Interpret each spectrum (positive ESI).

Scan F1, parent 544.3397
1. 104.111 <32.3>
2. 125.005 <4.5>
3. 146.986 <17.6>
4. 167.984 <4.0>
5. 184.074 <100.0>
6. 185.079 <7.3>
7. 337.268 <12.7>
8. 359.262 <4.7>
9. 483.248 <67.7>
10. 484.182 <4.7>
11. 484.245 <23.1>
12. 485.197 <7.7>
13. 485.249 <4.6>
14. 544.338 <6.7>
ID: Probably LPC 20:4, C28H50NO7P, as [M+H]+. (p = 0.71). Eluted at 5.7 min.
Peaks: 146.986 C4H4O4P+ | 184.074 C5H15NO4P+ | 544.338 C28H51NO7P+ (precursor)

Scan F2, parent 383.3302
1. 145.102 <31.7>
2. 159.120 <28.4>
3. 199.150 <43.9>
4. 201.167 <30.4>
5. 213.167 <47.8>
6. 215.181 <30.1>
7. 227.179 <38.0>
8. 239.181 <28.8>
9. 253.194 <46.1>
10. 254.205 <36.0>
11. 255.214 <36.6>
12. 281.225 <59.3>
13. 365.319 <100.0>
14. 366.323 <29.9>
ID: Likely formula C27H46O3 ([M+H-2H2O]+, ion C27H43O+). Likely class: Steroids and steroid derivatives. (p = 0.79). Eluted at 5.4 min.
Peaks: 145.102 C11H13+ | 199.150 C15H19+ | 201.167 C15H21+ | 215.181 C16H23+ | 227.179 C17H23+ | 239.181 C18H23+ | 253.194 C19H25+ | 255.214 C19H27+ | 281.225 C21H29+ | 365.319 C27H41+
Ranked candidates for C27H46O3 [M+H-2H2O]+: CC(C)=CCCC(C)C1CCC2C3C(O)CC4CC(O)CCC4(C)C3CC(O)C12C, p=11% | other, p=89%

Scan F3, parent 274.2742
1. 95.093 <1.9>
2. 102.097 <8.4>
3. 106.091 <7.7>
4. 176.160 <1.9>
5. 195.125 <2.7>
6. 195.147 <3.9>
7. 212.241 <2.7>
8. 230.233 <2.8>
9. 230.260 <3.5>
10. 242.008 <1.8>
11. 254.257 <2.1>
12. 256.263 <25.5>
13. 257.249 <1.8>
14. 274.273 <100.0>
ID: The ion is C16H36NO2+. This scan alone may not settle the call. Eluted at 4.7 min.

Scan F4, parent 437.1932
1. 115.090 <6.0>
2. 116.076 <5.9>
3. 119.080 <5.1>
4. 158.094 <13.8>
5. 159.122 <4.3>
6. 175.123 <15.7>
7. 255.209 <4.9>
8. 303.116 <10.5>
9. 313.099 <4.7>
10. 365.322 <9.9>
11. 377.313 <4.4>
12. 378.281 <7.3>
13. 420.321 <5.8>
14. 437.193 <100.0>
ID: Ion formula probably C24H30NaO6+. This scan alone may not settle the call. Eluted at 5.4 min.

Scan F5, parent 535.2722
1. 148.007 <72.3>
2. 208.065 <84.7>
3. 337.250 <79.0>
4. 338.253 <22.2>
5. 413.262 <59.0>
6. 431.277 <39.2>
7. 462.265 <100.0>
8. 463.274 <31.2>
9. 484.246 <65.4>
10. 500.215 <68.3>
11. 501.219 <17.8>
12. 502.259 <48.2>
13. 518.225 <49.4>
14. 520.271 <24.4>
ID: The ion is C27H44NaO7S+. This ion alone may not settle the call. Much of the strong signal is not assigned to this ion. Eluted at 4.3 min.

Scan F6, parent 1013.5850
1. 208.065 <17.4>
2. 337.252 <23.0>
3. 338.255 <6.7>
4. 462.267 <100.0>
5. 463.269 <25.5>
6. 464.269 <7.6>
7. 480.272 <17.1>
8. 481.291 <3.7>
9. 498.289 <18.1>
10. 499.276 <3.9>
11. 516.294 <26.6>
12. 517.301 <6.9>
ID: Ion formula probably C52H89N2O13S2+. This ion alone may not settle the call. (p = 0.62). Eluted at 4.4 min.
Peaks: 208.065 C7H14NO4S+

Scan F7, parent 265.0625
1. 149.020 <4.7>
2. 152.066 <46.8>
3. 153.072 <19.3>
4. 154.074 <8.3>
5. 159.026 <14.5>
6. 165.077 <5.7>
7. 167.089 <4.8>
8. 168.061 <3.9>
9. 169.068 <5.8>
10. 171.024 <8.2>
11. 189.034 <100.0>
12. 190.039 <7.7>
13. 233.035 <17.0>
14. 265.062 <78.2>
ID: Formula candidates: C12H13N2O3S+, score 0.25. Eluted at 5.0 min.

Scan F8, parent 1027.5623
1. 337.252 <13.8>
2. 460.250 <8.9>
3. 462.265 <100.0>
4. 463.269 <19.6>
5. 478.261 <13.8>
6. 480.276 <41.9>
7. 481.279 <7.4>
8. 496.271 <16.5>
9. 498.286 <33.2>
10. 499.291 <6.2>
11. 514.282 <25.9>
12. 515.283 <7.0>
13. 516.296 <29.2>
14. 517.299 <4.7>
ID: Ion formula probably C52H87N2O14S2+. (p = 0.62). Eluted at 4.1 min.

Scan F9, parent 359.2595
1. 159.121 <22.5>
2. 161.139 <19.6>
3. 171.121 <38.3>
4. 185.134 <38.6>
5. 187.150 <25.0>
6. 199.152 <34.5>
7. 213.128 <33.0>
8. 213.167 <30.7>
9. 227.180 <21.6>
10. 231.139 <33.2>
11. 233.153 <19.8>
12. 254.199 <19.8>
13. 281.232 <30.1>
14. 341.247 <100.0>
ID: Likely Norcholic acid, CC(CC(=O)O)C1CCC2C3C(O)CC4CC(O)CCC4(C)C3CC(O)C12C (C23H38O5, [M+H-2H2O]+). Likely class: Steroids and steroid derivatives. (p = 0.74). Eluted at 4.6 min.
Peaks: 185.134 C14H17+ | 187.150 C14H19+ | 213.128 C15H17O+ | 227.180 C17H23+ | 231.139 C15H19O2+ | 233.153 C15H21O2+ | 341.247 C23H33O2+
Ranked candidates for C23H38O5 [M+H-2H2O]+: Norcholic acid, CC(CC(=O)O)C1CCC2C3C(O)CC4CC(O)CCC4(C)C3CC(O)C12C, p=74% | Noravicholic acid, CC(CC(=O)O)C1C(O)CC2C3C(O)CC4CC(O)CCC4(C)C3CCC21C, p=5% | other, p=21%

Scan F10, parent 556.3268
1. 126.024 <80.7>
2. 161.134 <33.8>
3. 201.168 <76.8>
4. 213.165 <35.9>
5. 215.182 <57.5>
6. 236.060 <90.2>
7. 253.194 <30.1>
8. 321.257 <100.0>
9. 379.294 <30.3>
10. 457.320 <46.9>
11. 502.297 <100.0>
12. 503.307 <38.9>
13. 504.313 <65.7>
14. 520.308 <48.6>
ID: Likely formula C29H49NO7S ([M+H]+, ion C29H50NO7S+). Likely class: Steroids and steroid derivatives. (p = 0.81). Eluted at 5.0 min.
Peaks: 126.024 C2H8NO3S+ | 161.134 C12H17+ | 201.168 C12H25S+ | 213.165 C16H21+ | 236.060 C8H14NO5S+ | 253.194 C19H25+ | 457.320 C25H45O7+ | 502.297 C29H44NO4S+ | 503.307 C26H47O7S+ | 520.308 C29H46NO5S+
Ranked candidates for C29H49NO7S [M+H]+: CC(C(=O)CCC(C)C1CCC2C3C(O)CC4CC(O)CCC4(C)C3CCC12C)C(=O)NCCS(=O)(=O)O (in silico), p=23% | other, p=77%

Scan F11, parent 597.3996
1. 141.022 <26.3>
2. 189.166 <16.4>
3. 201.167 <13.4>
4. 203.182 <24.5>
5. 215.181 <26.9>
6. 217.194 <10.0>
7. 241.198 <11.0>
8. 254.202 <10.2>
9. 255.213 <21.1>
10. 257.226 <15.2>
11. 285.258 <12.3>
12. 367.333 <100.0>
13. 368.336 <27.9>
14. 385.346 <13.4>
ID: Likely formula C33H56O9 ([M+H]+, ion C33H57O9+). Eluted at 5.6 min.

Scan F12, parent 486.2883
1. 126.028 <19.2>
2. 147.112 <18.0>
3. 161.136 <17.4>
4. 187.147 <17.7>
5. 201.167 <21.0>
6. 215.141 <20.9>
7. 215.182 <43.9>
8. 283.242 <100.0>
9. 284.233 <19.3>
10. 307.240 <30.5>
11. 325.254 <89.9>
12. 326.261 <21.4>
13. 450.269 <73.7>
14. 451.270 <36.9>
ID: Tentatively CC(CC(=O)NCCS(=O)(=O)O)C1CCC2C3C(O)CC4CC(O)CCC4(C)C3CCC12C or a related isomer (C25H43NO6S, [M+H]+). Likely class: Steroids and steroid derivatives. (p = 0.60). Eluted at 4.4 min.
Peaks: 161.136 C9H21S+ | 187.147 C14H19+ | 283.242 C21H31+ | 325.254 C23H33O+ | 450.269 C25H40NO4S+
Ranked candidates for C25H43NO6S [M+H]+: CC(CC(=O)NCCS(=O)(=O)O)C1CCC2C1C(C)CC1C2C(O)CC2CC(O)CCC21C, p=17% | CC(CC(=O)NCCS(=O)(=O)O)C1CCC2C3CCC4CC(O)CCC4(C)C3CC(O)C12C (in silico), p=10% | CC(CC(=O)NCCS(=O)(=O)O)C1CCC2C3C(O)CC4CC(O)CCC4(C)C3CCC12C, p=8% | other, p=65%

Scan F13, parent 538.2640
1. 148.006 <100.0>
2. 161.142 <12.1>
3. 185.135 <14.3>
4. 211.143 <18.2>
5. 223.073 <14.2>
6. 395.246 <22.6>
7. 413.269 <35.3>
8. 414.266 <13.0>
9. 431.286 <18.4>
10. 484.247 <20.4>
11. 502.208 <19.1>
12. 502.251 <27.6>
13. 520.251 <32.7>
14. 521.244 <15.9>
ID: Mass differences fit NH3 to 521.244. By mass alone: 161.142 C6H17N4O+. Eluted at 4.8 min.

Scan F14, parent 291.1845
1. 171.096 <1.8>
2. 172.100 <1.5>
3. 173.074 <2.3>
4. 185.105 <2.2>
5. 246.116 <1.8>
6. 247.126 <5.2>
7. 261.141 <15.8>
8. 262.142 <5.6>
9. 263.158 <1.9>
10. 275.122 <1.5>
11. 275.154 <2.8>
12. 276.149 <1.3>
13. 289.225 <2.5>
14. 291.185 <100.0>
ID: Ion formula probably C20H23N2+. (p = 0.75). Eluted at 4.4 min.
Peaks: 247.126 C17H15N2+ | 261.141 C18H17N2+ | 263.158 C18H19N2+ | 275.154 C19H19N2+ | 291.185 C20H23N2+ (precursor)

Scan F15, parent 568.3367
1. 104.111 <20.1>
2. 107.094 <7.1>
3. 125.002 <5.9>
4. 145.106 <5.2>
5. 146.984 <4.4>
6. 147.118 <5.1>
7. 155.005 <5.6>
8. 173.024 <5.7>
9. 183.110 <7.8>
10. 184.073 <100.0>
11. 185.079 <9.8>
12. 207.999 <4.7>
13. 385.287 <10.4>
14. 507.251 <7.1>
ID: Tentatively the lipid LPC 22:6 (C30H50NO7P, [M+H]+). (p = 0.59). Eluted at 5.8 min.
Peaks: 146.984 C4H4O4P+ | 147.118 C11H15+ | 184.073 C5H15NO4P+

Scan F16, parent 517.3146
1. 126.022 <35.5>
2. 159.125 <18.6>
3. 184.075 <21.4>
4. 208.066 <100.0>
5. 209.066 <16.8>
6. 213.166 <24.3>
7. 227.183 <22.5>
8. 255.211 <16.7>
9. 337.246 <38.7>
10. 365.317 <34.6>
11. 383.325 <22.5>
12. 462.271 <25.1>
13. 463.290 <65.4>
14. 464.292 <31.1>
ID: Likely formula C27H48O7S ([M+H]+, ion C27H49O7S+). This scan alone may not settle the call. (p = 0.88). Eluted at 5.5 min.
Peaks: 213.166 C16H21+ | 255.211 C19H27+ | 463.290 C27H43O4S+

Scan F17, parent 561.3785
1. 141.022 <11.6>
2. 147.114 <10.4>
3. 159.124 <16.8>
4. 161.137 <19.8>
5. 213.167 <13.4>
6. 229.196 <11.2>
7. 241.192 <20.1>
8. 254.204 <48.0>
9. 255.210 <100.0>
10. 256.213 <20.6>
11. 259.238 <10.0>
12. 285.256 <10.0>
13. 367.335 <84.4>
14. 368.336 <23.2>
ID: Ion formula probably C33H53O7+. This scan alone may not settle the call. (p = 0.71). Eluted at 5.6 min.
Peaks: 229.196 C17H25+ | 255.210 C19H27+ | 285.256 C21H33+ | 367.335 C27H43+
Ranked candidates for C33H52O7 [M+H]+: Vitamin D3 glucosiduronate, C=C1CCC(OC2OC(C(=O)O)C(O)C(O)C2O)CC1=CC=C1CCCC2(C)C1CCC2C(C)CCCC(C)C, p=22% | other, p=78%

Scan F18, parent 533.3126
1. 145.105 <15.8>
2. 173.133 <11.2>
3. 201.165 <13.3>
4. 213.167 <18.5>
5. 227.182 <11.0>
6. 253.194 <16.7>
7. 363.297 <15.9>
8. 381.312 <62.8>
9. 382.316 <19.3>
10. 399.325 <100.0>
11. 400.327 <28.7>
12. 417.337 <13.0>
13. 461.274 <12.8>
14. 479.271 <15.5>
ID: The ion is C27H49O8S+. Much of the strong signal is not assigned to this ion. Eluted at 4.9 min.

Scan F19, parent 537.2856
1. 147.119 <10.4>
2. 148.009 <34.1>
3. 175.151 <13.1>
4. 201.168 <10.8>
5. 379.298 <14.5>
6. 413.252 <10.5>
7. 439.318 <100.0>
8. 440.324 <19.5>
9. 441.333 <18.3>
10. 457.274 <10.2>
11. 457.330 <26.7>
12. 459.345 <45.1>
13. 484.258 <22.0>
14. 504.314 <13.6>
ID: Ion formula probably C27H46NaO7S+. This scan alone may not settle the call. (p = 0.88). Eluted at 5.3 min.
Peaks: 147.119 C8H19S+ | 175.151 C10H23S+ | 201.168 C12H25S+ | 379.298 C25H40NaO+ | 439.318 C27H44NaO3+ | 441.333 C27H46NaO3+ | 457.274 C26H42NaO3S+ | 457.330 C27H46NaO4+

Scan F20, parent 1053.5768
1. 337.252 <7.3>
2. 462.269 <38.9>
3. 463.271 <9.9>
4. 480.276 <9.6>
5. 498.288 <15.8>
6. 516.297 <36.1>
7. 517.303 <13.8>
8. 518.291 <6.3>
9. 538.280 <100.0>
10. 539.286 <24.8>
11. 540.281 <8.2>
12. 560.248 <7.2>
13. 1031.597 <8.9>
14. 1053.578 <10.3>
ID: The ion is C52H90N2NaO14S2+. Much of the strong signal is not assigned to this ion. Eluted at 4.4 min.

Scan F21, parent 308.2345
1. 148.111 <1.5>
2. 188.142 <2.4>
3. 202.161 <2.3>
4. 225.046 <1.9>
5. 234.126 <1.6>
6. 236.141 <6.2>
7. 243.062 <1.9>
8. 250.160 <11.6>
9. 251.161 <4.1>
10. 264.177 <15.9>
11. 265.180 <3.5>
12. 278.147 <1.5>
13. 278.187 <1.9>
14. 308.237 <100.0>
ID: Ion formula probably C22H30N+. This scan alone may not settle the call. (p = 0.82). Eluted at 5.0 min.
Peaks: 202.161 C14H20N+ | 250.160 C18H20N+ | 264.177 C19H22N+ | 308.237 C22H30N+ (precursor)

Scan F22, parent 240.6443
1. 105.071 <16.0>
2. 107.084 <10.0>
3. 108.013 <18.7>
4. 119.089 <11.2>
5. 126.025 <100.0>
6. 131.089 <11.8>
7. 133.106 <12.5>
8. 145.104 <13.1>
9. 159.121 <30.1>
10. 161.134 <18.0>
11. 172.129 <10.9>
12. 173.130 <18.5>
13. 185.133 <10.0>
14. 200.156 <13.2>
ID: No annotation. Eluted at 4.3 min.

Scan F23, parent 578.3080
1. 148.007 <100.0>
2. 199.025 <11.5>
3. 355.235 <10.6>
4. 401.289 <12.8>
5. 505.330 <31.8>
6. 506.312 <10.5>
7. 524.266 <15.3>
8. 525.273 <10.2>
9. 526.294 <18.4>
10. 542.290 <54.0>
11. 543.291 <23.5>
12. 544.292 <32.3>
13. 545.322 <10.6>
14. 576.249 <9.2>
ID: Ion formula probably C29H49NNaO7S+. Likely class: Steroids and steroid derivatives. (p = 0.73). Eluted at 5.0 min.
Peaks: 148.007 C4H6NO3S+ | 199.025 C8H7O6+

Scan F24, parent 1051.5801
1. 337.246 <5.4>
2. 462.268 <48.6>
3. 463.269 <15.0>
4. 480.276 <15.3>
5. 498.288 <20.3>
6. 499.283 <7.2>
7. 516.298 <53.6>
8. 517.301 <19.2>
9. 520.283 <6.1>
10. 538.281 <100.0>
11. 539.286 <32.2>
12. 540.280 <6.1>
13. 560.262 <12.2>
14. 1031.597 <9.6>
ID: Ion formula probably C54H89N2O14P2+. The call may need more than this one scan. Eluted at 4.4 min.

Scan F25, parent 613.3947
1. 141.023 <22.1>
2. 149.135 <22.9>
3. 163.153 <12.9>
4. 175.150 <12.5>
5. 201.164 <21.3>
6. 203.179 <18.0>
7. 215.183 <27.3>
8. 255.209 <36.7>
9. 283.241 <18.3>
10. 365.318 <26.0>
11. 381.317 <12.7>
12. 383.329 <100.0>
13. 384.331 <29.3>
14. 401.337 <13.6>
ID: Likely formula C33H56O10 ([M+H]+, ion C33H57O10+). Likely class: Steroids and steroid derivatives. This scan alone may not settle the call. (p = 0.86). Eluted at 5.1 min.
Peaks: 175.150 C13H19+ | 201.164 C15H21+ | 203.179 C15H23+ | 215.183 C16H23+ | 283.241 C21H31+ | 383.329 C27H43O+

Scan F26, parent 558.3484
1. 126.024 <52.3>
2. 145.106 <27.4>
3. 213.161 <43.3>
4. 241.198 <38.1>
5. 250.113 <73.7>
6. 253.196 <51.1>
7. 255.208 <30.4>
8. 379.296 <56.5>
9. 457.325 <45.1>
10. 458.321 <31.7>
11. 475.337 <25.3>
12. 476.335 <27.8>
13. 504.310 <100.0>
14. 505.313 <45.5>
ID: Ion formula probably C29H52NO7S+. Likely class: Steroids and steroid derivatives. (p = 0.56). Eluted at 4.9 min.
Peaks: 126.024 C2H8NO3S+ | 145.106 C8H17S+ | 250.113 C10H20NO4S+ | 253.196 C19H25+
Ranked candidates for C29H51NO7S [M+H]+: CC(CCCC(C)C1CCC2C3C(O)CC4CC(O)CCC4(C)C3CC(O)C12C)C(=O)NCCS(=O)(=O)O, p=21% | other, p=79%

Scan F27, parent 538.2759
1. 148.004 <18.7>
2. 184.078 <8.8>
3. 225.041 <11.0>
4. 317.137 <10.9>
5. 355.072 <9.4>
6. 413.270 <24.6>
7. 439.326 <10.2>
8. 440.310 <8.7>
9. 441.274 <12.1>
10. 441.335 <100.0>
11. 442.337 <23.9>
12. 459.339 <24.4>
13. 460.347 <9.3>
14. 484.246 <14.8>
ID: The ion is C26H45NNaO7S+. This scan alone may not settle the call. Much of the strong signal is not assigned to this ion. Eluted at 5.3 min.

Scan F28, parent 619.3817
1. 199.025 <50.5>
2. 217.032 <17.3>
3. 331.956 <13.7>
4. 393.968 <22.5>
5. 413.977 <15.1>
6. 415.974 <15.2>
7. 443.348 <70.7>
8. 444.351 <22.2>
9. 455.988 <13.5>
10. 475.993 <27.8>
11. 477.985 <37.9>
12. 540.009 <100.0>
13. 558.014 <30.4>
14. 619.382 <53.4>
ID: Ion formula probably C33H56NaO9+. Much of the strong signal is not assigned to this ion. Eluted at 5.6 min.

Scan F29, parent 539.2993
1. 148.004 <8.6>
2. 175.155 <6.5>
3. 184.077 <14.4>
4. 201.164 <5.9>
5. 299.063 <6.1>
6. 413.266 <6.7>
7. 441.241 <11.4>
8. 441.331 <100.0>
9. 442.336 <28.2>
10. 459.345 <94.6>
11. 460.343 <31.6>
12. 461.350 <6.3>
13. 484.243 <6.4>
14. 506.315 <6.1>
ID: Likely formula C27H48O7S ([M+Na]+, ion C27H48NaO7S+). Likely class: Steroids and steroid derivatives. (p = 0.81). Eluted at 5.5 min.
Peaks: 441.331 C27H46NaO3+ | 459.345 C27H48NaO4+

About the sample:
Source given for the study: animalia
Instrument: maXis
Preparation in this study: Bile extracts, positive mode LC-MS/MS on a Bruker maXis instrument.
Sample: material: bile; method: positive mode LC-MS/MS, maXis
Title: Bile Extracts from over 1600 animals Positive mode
